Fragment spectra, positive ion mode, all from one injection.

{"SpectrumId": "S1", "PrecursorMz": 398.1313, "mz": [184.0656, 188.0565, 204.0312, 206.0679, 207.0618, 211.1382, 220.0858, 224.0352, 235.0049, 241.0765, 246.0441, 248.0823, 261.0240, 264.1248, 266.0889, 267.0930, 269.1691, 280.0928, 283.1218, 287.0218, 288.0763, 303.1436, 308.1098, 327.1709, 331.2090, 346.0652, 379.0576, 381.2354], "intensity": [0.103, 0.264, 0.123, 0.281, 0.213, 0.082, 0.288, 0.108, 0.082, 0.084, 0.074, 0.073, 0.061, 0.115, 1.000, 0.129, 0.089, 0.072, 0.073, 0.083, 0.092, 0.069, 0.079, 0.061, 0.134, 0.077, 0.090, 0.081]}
Tentative composition C15H20N5O8+. Eluted at 2.4 min.
Assigned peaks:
188.0565 = C8H6N5O+
206.0679 = C8H8N5O2+ (loss of C7H12O6)
207.0618 = C6H11N2O6+ (loss of C9H9N3O2)
220.0858 = C14H10N3+ (loss of CH10N2O8)
241.0765 = C5H13N4O7+ (loss of C10H7NO)
266.0889 = C10H12N5O4+ (loss of C5H8O4)
280.0928 = C12H14N3O5+ (loss of C3H6N2O3)
Possible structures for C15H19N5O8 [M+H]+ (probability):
CC(C(=O)O)C(Nc1ncnc2c1ncn2C1OC(CO)C(O)C1O)C(=O)O, p=20%
COC(=O)C(CC(=O)O)Nc1ncnc2c1ncn2C1OC(CO)C(O)C1O (in silico), p=4%
not listed, p=76%

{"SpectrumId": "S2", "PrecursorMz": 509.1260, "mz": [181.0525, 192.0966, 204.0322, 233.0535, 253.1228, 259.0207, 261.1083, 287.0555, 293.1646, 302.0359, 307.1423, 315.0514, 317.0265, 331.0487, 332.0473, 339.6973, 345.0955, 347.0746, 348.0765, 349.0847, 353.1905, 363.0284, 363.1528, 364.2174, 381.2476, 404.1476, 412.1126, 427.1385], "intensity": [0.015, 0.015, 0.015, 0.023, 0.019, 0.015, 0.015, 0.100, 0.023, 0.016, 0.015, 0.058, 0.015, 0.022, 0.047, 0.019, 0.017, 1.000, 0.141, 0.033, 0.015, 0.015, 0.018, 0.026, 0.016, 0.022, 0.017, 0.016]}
Tentative composition C21H26NaO13+. Eluted at 3.6 min.
Assigned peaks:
287.0555 = C15H11O6+
347.0746 = C15H16NaO8+ (loss of C6H10O5)

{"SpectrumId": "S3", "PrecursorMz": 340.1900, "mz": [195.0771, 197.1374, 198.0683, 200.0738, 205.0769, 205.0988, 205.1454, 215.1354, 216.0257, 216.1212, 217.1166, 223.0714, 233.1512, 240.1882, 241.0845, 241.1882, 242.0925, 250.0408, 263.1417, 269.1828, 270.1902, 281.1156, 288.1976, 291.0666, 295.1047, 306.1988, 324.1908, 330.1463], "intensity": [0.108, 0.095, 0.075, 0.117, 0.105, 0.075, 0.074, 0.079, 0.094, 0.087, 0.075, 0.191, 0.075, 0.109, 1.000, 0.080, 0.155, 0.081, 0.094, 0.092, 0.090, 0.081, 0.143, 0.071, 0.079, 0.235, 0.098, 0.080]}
Tentative composition C21H26NO3+. Eluted at 4.3 min.
Assigned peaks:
240.1882 = C18H24+•
241.0845 = C15H13O3+ (loss of C6H13N)
242.0925 = C15H14O3+•
263.1417 = C19H19O+ (loss of C2H7NO2)
281.1156 = C18H17O3+ (loss of C3H9N)

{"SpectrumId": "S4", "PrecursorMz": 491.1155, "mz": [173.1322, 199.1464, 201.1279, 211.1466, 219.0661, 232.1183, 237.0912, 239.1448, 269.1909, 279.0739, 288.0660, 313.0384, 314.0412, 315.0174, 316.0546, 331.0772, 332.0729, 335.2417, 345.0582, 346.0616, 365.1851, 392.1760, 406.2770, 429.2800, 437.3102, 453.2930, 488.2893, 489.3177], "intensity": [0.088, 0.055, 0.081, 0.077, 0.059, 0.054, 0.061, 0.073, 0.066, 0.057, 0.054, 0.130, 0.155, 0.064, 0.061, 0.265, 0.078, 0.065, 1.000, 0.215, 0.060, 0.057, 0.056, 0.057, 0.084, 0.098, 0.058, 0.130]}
Tentative composition C21H24NaO12+. Eluted at 4.4 min.
Assigned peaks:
173.1322 = C13H17+
201.1279 = C14H17O+
237.0912 = C16H13O2+
331.0772 = C15H16NaO7+ (loss of C6H8O5)
345.0582 = C15H14NaO8+ (loss of C6H10O4)

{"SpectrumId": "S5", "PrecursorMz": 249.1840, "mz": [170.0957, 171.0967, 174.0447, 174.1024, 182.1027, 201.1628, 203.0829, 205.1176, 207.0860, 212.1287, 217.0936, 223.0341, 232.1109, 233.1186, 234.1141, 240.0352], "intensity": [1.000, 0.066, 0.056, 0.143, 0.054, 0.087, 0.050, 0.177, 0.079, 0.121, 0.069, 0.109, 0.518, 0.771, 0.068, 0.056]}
Unassigned. Eluted at 4.7 min.

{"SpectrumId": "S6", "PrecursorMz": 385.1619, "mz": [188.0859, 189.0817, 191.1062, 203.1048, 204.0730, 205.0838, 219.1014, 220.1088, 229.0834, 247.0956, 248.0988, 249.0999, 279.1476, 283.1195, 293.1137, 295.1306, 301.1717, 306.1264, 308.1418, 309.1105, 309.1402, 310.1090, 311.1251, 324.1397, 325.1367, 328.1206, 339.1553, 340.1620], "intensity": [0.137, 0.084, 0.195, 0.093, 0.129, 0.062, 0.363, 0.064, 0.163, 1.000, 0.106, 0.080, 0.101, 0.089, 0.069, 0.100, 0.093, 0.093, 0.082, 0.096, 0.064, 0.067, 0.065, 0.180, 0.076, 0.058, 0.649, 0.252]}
Tentative composition C20H26NaO6+. Eluted at 5.0 min.
Assigned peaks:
191.1062 = C12H15O2+ (loss of C8H11NaO4)
203.1048 = C11H16NaO2+ (loss of C9H10O4)
205.0838 = C10H14NaO3+ (loss of C10H12O3)
219.1014 = C13H15O3+ (loss of C7H11NaO3)
229.0834 = C12H14NaO3+ (loss of C8H12O3)
247.0956 = C14H15O4+ (loss of C6H11NaO2)
293.1137 = C17H18NaO3+ (loss of C3H8O3)
295.1306 = C17H20NaO3+ (loss of C3H6O3)
311.1251 = C17H20NaO4+ (loss of C3H6O2)
339.1553 = C19H24NaO4+ (loss of CH2O2)

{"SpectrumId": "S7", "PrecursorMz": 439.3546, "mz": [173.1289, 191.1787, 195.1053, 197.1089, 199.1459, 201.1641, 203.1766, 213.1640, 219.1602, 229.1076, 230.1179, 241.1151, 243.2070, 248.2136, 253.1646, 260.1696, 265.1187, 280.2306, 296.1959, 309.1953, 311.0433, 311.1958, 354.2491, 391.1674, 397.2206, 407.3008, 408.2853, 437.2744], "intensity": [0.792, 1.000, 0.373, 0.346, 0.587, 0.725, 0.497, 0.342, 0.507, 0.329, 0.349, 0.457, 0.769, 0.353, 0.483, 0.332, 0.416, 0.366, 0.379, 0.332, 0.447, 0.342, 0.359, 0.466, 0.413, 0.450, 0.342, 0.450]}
Tentative composition C30H47O2+. This scan alone may not settle the call. Eluted at 5.0 min.

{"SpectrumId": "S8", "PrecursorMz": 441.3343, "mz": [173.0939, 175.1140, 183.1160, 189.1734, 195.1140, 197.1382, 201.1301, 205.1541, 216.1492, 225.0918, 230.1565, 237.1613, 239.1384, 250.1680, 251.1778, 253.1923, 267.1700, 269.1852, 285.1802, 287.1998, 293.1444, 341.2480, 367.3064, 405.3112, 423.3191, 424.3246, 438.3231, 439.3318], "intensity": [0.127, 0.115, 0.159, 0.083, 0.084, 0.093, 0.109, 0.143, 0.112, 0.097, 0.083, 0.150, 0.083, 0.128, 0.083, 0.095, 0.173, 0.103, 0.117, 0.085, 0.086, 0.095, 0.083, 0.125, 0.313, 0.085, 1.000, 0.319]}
Tentative composition C29H45O3+. Possibly formed in the source. Some main peaks are unassigned, so the spectrum may be mixed. Eluted at 5.2 min.

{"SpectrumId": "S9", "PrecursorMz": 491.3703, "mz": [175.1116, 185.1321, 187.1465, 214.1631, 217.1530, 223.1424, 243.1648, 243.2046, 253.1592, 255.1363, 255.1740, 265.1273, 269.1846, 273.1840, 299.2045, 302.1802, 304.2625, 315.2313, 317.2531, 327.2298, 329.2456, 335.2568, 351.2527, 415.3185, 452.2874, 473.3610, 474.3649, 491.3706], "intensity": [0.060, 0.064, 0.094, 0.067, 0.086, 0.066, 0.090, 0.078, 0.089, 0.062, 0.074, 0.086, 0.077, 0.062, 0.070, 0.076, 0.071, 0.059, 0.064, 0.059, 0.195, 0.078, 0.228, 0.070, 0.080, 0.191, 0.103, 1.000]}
Neutral losses: H2O to 473.3610. Eluted at 5.3 min.

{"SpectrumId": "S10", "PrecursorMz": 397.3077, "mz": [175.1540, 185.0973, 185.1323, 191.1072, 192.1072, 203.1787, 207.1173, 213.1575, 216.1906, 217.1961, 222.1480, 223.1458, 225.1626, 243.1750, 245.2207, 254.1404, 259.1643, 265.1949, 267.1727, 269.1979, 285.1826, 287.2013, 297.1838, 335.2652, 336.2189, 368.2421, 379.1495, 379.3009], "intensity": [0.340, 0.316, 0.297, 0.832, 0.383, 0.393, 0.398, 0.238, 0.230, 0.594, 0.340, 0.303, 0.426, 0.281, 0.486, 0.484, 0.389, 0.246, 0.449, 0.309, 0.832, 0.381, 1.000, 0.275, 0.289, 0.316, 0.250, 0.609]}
Tentative composition C27H41O2+. This scan alone may not settle the call. Some main peaks are unassigned, so the spectrum may be mixed. Eluted at 5.3 min.

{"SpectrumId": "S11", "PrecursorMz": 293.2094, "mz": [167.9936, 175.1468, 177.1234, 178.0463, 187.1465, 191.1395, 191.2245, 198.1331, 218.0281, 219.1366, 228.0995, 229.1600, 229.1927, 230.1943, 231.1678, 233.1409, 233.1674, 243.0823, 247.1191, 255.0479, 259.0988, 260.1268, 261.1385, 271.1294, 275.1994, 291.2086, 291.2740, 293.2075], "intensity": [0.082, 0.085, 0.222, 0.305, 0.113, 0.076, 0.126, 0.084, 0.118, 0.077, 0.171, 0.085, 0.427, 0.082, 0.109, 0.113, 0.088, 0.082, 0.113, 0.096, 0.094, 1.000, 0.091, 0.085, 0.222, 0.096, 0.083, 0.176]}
Neutral losses: H2O to 275.1994, CH2O2 + H2O to 229.1927. Eluted at 5.6 min.

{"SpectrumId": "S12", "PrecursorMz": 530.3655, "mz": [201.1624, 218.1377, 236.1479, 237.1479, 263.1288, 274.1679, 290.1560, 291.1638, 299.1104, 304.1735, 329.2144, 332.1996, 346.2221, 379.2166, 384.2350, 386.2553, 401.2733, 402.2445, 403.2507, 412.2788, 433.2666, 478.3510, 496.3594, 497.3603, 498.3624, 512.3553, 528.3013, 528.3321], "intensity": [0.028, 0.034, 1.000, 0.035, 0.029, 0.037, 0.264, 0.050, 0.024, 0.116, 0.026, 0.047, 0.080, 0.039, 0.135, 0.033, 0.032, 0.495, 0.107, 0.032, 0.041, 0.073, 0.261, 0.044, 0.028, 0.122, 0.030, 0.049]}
Ranked ion formulas (unconfirmed): C26H53NNaO8+ 0.73. Top candidate: [M+Na]+ of C26H53NO8. Under C26H53NNaO8+: main product ions: 512.3553 C26H51NNaO7+, 402.2445 C18H37NNaO7+, 384.2350 C18H35NNaO6+, 346.2221 C17H32NO6+, 304.1735 C12H27NNaO6+, 290.1560 C11H25NNaO6+, 236.1479 C10H22NO5+. Neutral losses: H2O to 512.3553. Eluted at 5.6 min.

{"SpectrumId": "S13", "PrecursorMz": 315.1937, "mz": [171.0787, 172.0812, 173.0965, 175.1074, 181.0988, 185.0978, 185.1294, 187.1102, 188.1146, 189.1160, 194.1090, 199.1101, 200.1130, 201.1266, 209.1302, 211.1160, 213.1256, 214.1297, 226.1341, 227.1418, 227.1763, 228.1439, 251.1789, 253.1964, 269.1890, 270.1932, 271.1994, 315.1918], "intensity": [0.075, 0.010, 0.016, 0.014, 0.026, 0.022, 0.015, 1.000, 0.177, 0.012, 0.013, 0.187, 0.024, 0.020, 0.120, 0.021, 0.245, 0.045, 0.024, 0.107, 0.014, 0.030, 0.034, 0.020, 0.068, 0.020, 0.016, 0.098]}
Ion formula C20H27O3+; adduct and structure open. This scan alone may not settle the call. Eluted at 6.3 min.

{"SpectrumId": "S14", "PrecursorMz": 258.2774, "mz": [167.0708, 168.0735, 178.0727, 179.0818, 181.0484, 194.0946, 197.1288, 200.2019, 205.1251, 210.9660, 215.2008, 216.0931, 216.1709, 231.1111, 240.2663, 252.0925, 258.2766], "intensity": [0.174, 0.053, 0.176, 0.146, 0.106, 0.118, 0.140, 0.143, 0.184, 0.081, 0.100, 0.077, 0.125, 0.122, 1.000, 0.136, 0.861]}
Neutral losses: H2O to 240.2663. Eluted at 6.4 min.

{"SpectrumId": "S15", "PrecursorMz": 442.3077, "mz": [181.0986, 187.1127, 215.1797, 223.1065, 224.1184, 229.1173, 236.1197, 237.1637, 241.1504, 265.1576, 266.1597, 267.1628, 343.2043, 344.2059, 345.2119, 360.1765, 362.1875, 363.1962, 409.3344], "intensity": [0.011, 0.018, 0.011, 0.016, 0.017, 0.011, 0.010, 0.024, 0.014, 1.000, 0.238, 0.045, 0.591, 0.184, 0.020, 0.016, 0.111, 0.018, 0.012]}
Tentative composition C31H40NO+. Eluted at 6.5 min.
Assigned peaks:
265.1576 = C19H21O+ (loss of C12H19N)
343.2043 = C25H27O+ (loss of C6H13N)

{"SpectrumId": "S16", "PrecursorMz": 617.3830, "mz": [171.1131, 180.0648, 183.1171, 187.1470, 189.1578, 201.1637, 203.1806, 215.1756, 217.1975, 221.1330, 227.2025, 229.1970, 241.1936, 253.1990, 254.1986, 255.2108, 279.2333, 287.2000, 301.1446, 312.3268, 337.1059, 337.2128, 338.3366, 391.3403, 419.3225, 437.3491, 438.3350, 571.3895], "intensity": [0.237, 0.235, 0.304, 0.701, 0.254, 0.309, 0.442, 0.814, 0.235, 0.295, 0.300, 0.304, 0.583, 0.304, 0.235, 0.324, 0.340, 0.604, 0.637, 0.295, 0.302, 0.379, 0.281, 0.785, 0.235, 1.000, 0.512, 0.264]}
Tentative composition C39H53O6+. Some main peaks are unassigned, so the spectrum may be mixed. Eluted at 7.0 min.

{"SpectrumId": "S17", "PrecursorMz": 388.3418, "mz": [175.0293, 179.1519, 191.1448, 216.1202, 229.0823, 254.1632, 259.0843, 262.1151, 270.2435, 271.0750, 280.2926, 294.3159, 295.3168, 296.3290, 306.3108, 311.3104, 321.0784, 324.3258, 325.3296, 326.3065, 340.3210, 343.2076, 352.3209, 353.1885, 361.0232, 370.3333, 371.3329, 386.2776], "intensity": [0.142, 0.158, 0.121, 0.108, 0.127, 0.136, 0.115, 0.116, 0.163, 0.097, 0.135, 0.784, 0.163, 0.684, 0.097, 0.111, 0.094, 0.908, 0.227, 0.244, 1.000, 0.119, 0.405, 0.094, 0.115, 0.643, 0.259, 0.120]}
Ion formula C22H46NO4+; adduct and structure open. Eluted at 7.1 min.

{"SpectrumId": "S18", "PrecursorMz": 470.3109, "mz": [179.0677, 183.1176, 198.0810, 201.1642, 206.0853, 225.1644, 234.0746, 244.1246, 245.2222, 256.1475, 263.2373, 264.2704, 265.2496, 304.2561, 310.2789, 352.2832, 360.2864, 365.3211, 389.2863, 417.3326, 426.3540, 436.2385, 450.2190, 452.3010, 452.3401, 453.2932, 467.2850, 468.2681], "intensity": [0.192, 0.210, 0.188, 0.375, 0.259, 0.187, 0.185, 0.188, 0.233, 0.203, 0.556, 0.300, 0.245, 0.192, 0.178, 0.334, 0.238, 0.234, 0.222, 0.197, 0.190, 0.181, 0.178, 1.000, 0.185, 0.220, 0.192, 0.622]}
Tentative composition C25H44NO7+. Eluted at 7.6 min.

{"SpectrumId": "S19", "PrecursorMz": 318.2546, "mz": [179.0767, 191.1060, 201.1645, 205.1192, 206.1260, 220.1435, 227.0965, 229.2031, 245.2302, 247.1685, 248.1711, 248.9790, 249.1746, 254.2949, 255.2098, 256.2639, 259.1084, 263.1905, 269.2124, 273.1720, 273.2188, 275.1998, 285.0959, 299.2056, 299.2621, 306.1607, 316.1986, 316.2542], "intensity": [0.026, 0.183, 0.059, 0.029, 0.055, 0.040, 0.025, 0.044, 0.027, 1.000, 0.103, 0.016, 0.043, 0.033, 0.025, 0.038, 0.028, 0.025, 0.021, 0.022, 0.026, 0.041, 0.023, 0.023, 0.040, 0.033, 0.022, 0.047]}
Ranked ion formulas (unconfirmed): C19H32N3O+ 0.08. Eluted at 7.9 min.

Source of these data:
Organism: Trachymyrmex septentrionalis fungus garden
Acquired on: maXis
Material: fungus garden
Extract: dichloromethane/methanol
Method: C18 reversed phase, ESI, maXis Q-TOF
Dataset: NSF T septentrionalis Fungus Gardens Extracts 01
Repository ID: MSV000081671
